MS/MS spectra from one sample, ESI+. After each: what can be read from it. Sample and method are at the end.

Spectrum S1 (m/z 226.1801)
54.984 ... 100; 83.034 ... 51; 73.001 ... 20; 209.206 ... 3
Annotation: Tentative composition C13H24NO2+. This ion alone may not settle the call. Some main peaks are unassigned, so the spectrum may be mixed. RT = 80 s

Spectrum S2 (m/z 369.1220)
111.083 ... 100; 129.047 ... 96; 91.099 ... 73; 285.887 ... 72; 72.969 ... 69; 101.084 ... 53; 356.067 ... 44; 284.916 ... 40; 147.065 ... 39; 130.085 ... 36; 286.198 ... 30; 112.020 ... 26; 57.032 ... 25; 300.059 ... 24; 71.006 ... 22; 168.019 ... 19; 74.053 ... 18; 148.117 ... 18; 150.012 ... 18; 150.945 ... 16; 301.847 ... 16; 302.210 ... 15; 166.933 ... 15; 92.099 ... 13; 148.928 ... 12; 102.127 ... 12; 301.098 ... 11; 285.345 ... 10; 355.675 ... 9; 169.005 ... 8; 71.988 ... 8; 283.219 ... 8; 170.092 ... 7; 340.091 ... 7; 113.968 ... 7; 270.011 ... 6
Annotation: No confident formula. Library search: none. RT = 76 s

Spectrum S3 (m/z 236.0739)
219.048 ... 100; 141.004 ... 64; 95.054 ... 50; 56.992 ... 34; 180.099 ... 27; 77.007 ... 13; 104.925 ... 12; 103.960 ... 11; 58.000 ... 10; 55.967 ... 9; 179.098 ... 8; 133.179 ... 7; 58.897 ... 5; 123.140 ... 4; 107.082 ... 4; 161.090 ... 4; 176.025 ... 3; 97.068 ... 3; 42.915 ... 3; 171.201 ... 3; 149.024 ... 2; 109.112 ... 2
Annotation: Tentative composition C12H14NO2S+. A better scan would help confirm this. RT = 82 s

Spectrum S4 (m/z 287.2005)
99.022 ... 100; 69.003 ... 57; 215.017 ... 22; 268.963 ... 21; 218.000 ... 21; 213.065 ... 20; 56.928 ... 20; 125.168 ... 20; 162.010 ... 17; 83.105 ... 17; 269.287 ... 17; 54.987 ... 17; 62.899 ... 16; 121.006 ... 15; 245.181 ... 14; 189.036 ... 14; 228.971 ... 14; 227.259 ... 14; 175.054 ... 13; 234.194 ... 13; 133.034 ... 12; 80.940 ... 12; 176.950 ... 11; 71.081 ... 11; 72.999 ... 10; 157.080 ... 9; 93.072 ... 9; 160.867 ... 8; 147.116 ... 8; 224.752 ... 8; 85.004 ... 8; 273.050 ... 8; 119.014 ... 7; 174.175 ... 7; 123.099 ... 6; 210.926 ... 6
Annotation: Tentative composition C19H27O2+. Some main peaks are unassigned, so the spectrum may be mixed. RT = 87 s

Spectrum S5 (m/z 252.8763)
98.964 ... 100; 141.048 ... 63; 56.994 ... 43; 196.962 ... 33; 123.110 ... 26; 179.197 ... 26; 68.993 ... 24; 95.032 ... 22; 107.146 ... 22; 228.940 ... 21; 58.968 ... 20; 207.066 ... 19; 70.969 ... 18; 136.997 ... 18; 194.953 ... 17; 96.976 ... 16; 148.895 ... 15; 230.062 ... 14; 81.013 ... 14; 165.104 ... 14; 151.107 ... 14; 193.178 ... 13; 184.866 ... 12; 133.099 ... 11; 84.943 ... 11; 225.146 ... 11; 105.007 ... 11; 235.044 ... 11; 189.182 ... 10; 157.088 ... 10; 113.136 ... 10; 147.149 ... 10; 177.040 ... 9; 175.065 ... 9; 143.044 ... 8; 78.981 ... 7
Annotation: No confident formula. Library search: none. RT = 80 s

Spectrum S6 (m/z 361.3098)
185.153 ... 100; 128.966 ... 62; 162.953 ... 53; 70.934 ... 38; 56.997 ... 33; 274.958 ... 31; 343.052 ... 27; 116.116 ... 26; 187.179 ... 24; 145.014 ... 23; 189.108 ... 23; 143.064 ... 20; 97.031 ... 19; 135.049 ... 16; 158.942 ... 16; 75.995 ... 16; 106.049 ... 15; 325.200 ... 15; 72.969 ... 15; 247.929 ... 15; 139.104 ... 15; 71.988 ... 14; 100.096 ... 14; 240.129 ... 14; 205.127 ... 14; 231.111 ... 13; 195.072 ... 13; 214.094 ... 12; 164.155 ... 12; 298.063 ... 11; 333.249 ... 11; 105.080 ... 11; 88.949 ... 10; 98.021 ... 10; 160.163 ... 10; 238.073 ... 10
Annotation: Tentative composition C24H41O2+. RT = 77 s

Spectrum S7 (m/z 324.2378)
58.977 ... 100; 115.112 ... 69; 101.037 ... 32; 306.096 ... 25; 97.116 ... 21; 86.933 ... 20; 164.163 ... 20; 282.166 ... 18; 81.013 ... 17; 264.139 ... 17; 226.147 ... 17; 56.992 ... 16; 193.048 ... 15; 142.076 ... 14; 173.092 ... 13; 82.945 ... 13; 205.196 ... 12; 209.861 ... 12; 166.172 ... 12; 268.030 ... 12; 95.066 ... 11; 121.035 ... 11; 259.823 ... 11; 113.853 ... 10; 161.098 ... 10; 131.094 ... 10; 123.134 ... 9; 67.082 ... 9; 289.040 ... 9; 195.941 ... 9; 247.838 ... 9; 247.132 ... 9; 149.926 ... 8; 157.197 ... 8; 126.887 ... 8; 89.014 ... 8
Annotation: No confident formula. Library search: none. RT = 86 s

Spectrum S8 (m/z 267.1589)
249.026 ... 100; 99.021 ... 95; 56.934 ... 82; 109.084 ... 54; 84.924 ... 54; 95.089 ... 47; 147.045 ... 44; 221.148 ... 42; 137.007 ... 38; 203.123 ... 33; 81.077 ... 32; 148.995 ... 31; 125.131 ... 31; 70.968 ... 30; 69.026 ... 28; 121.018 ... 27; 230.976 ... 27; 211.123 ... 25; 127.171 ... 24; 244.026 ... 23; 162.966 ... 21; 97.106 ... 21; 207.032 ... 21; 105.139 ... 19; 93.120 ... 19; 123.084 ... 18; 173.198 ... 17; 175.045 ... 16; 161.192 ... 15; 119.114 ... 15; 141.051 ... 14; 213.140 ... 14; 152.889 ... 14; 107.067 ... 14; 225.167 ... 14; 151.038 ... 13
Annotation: Tentative composition C15H23O4+. Some main peaks are unassigned, so the spectrum may be mixed. RT = 85 s

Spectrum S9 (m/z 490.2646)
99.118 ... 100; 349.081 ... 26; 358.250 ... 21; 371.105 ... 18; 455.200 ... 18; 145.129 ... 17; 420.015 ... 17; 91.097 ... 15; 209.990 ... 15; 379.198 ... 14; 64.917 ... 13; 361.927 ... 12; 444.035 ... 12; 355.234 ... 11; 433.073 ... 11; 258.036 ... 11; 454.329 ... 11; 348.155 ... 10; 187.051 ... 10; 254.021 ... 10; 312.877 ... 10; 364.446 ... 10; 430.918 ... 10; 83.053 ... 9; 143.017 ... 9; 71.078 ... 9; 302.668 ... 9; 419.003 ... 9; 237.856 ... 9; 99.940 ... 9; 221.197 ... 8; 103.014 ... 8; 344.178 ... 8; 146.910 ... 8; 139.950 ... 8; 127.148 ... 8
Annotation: No confident formula. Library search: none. RT = 81 s

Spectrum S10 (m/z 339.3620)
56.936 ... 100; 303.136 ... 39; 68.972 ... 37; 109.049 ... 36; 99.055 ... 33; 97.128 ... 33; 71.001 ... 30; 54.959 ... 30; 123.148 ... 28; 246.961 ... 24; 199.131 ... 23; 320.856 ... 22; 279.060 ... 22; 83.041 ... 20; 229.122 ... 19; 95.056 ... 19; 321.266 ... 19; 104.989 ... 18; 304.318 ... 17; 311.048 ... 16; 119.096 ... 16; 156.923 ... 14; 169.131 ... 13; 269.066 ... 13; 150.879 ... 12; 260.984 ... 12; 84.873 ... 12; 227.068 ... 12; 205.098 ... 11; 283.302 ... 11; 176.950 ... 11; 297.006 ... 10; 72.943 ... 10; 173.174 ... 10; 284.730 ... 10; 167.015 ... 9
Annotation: No confident formula. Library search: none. RT = 76 s

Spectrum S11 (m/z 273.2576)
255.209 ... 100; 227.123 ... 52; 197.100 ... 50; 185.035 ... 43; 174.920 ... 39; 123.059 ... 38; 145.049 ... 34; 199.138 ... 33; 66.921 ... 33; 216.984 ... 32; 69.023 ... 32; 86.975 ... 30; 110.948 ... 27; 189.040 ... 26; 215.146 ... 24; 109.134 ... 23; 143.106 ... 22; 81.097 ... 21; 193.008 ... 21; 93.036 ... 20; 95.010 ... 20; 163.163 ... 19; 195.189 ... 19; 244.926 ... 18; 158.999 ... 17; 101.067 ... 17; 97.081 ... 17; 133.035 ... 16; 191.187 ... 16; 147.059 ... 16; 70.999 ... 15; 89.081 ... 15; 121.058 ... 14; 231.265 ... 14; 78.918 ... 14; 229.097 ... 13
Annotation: No confident formula. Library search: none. RT = 83 s

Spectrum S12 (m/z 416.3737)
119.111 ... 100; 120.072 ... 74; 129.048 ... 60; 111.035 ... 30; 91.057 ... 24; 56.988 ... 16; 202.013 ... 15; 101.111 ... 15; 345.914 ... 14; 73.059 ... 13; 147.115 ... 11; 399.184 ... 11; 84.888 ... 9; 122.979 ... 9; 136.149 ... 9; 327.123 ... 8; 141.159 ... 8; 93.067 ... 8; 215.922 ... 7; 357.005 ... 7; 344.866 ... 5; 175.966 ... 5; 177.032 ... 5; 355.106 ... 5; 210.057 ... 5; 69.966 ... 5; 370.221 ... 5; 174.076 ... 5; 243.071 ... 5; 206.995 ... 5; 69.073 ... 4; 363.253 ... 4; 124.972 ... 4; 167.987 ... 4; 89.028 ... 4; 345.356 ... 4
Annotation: Tentative composition C24H50NO4+. Some main peaks are unassigned, so the spectrum may be mixed. RT = 79 s

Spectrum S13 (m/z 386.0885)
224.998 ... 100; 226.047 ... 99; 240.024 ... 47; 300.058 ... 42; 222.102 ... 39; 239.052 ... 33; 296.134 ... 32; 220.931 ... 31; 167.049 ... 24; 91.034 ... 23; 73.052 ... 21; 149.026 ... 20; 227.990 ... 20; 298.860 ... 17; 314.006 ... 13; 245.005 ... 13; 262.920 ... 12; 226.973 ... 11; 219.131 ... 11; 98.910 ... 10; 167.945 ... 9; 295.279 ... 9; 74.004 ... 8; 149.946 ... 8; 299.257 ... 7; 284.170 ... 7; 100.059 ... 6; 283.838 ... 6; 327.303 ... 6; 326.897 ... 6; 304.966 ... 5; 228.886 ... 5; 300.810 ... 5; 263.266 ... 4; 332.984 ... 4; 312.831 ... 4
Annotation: Formula candidates: C17H16ClF3N3O2+ (score 0.23, explains 65%); C16H16F3N3O3P+ (score 0.09, explains 62%). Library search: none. RT = 83 s

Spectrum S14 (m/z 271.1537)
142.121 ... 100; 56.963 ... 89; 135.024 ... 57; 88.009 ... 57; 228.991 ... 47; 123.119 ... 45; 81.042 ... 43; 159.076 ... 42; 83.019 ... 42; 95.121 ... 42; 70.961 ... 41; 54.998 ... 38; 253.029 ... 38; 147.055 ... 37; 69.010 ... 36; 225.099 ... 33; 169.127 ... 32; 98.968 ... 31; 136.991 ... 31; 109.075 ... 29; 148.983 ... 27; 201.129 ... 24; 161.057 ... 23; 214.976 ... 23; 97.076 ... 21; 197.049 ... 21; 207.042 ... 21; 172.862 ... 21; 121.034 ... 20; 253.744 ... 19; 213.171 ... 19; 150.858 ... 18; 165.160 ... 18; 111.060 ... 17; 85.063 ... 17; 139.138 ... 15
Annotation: Mass differences fit C6H8O6 to 95.121. No confident formula. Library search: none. RT = 77 s

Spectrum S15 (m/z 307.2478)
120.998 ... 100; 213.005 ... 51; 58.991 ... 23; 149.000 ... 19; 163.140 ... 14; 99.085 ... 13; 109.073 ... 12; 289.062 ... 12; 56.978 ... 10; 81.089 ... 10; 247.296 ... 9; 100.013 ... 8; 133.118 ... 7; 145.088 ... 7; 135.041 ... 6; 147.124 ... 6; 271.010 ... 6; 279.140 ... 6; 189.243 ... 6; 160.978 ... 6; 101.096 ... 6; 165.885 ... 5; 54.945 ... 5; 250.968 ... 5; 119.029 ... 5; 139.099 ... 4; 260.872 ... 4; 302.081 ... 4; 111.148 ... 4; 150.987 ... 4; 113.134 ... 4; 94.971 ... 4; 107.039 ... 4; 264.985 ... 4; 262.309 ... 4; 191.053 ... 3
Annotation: No confident formula. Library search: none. RT = 82 s

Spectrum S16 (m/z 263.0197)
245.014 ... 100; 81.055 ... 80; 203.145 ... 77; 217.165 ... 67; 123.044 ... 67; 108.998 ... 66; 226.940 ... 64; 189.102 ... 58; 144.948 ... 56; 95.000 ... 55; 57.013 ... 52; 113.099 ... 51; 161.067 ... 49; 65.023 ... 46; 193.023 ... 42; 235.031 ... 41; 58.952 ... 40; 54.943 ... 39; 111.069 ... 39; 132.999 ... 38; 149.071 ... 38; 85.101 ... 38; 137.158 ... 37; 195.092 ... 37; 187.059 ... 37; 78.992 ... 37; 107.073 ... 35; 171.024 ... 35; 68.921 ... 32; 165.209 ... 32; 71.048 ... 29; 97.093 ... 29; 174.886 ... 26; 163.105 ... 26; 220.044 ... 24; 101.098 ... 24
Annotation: No confident formula. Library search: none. RT = 85 s

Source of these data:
Organism: Homo sapiens
Mass spectrometer: Orbitrap Eclipse
This injection: material: plasma (NIST SRM 1950 reference material); method: MS/MS in quadrupole linear ion trap
Data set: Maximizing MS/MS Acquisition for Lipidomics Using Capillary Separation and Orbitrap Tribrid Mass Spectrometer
Tags: lipidomics, nanoLC, tribrid instrument
Repository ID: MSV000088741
